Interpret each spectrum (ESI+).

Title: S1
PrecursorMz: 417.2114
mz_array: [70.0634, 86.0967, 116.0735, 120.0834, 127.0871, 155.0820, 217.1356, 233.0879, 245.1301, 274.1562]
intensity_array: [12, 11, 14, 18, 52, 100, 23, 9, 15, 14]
assignment: ["C4H8N+", "C5H12N+", null, null, "C6H11N2O+", "C7H11N2O2+", "C13H17N2O+", "C7H13N4O5+", null, null]
Result: Likely formula C21H28N4O5 ([M+H]+, ion C21H29N4O5+). Class: Polypeptides. This scan alone may not settle the call. Estimated probability 0.87. Eluted at 144 s.
Structure candidates for C21H28N4O5 [M+H]+, most likely first: NCC(=O)N1CCCC1C(=O)NC(Cc1ccccc1)C(=O)N1CCCC1C(=O)O (in silico) 12% | not listed 88%

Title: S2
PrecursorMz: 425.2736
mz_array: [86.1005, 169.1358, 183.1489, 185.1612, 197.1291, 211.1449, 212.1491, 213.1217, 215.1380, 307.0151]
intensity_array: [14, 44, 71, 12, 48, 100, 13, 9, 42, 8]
assignment: [null, null, "C10H19N2O+", null, "C10H17N2O2+", "C11H19N2O2+", null, null, "C10H19N2O3+", null]
Result: Likely formula C21H36N4O5 ([M+H]+, ion C21H37N4O5+). This scan alone may not settle the call. Estimated probability 0.80. Eluted at 145 s.
Structure candidates for C21H36N4O5 [M+H]+, most likely first: CC(C)CC(N)C(=O)N1CCCC1C(=O)NC(C(=O)N1CCCC1C(=O)O)C(C)C (in silico) 10% | CCC(C)C(N)C(=O)N1CCCC1C(=O)NC(C(=O)N1CCCC1C(=O)O)C(C)C (in silico) 3% | not listed 87%

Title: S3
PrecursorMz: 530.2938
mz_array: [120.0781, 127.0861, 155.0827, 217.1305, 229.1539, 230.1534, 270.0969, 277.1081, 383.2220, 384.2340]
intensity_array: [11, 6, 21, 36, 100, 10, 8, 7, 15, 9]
assignment: [null, "C6H11N2O+", "C7H11N2O2+", "C8H17N4O3+", "C11H21N2O3+", "C15H20NO+", null, null, null, "C20H34NO6+"]
Result: [M+H]+ of C27H39N5O6; a weak lead is CCC(C)C(NC(=O)C1CCCN1C(=O)CNC(=O)C1CCCN1C(=O)C(N)Cc1ccccc1)C(=O)O or something close to it. This scan alone may not settle the call. Estimated probability 0.50. Eluted at 149 s.
Structure candidates for C27H39N5O6 [M+H]+, most likely first: CCC(C)C(NC(=O)C1CCCN1C(=O)CNC(=O)C1CCCN1C(=O)C(N)Cc1ccccc1)C(=O)O 26% | CC(C)CC(NC(=O)C1CCCN1C(=O)CNC(=O)C1CCCN1C(=O)C(N)Cc1ccccc1)C(=O)O (in silico) 6% | CCC(C)C(NC(=O)C1CCCN1C(=O)C(Cc1ccccc1)NC(=O)C1CCCN1C(=O)CN)C(=O)O 3% | not listed 65%

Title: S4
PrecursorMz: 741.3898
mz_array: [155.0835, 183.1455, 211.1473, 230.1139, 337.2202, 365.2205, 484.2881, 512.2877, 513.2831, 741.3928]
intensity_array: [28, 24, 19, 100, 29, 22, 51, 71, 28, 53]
assignment: [null, null, "C16H19+", null, null, null, null, null, null, "C36H53N8O9+ (precursor)"]
Result: Best ion formula, uncertain: C36H53N8O9+. This scan alone may not settle the call. Estimated probability 0.54. Eluted at 158 s.
Structure candidates for C36H52N8O9 [M+H]+, most likely first: CCC(C)C(NC(=O)C1CCCN1C(=O)CNC(=O)C1CCCN1C(=O)C(N)Cc1ccccc1)C(=O)N1CCCC1C(=O)NC(CC(N)=O)C(=O)O 28% | not listed 72%

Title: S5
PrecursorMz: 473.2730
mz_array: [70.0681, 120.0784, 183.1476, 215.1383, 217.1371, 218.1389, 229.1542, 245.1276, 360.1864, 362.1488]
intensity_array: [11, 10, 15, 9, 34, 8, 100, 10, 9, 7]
assignment: [null, null, "C10H19N2O+", "C10H19N2O3+", null, null, "C11H21N2O3+", "C14H17N2O2+", null, null]
Result: Best ion formula, uncertain: C25H37N4O5+. This scan alone may not settle the call. Estimated probability 0.71. Eluted at 164 s.
Structure candidates for C25H36N4O5 [M+H]+, most likely first: CCC(C)C(NC(=O)C1CCCN1C(=O)C(Cc1ccccc1)NC(=O)C1CCCN1)C(=O)O (in silico) 12% | not listed 88%

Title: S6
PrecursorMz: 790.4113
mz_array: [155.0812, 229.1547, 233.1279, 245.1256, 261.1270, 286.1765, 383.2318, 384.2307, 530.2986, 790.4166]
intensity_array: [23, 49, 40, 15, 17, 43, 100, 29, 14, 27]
assignment: ["C7H11N2O2+", "C11H21N2O3+", "C13H17N2O2+", null, "C19H17O+", null, null, null, null, "C41H56N7O9+ (precursor)"]
Result: [M+H]+ of C41H55N7O9; a weak lead is CCC(C)C(NC(=O)C1CCCN1C(=O)CNC(=O)C1CCCN1C(=O)C(Cc1ccccc1)NC(=O)C1CCCN1C(=O)C(N)Cc1ccc(O)cc1)C(=O)O or something close to it. Estimated probability 0.64. Eluted at 176 s.
Structure candidates for C41H55N7O9 [M+H]+, most likely first: CCC(C)C(NC(=O)C1CCCN1C(=O)CNC(=O)C1CCCN1C(=O)C(Cc1ccccc1)NC(=O)C1CCCN1C(=O)C(N)Cc1ccc(O)cc1)C(=O)O 64% | CC(C)CC(NC(=O)C1CCCN1C(=O)CNC(=O)C1CCCN1C(=O)C(Cc1ccccc1)NC(=O)C1CCCN1C(=O)C(N)Cc1ccc(O)cc1)C(=O)O (in silico) 3% | not listed 33%

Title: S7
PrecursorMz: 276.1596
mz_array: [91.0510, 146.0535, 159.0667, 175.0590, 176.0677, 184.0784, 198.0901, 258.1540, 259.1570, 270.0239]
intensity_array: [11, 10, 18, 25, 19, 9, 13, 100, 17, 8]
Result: Best ion formula, uncertain: C16H22NO3+. Some main peaks are unassigned, so the spectrum may be mixed. Eluted at 201 s.

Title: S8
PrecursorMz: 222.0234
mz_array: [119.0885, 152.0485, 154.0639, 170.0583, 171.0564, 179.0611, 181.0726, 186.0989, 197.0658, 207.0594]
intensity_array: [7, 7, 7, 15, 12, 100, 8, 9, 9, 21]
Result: Likely calcium adduct ion: CaC9H12NOS+. Estimated probability 0.74. Eluted at 201 s.

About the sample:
Organism: Pseudomonas aeruginosa
Instrument: microTOF LC
Sample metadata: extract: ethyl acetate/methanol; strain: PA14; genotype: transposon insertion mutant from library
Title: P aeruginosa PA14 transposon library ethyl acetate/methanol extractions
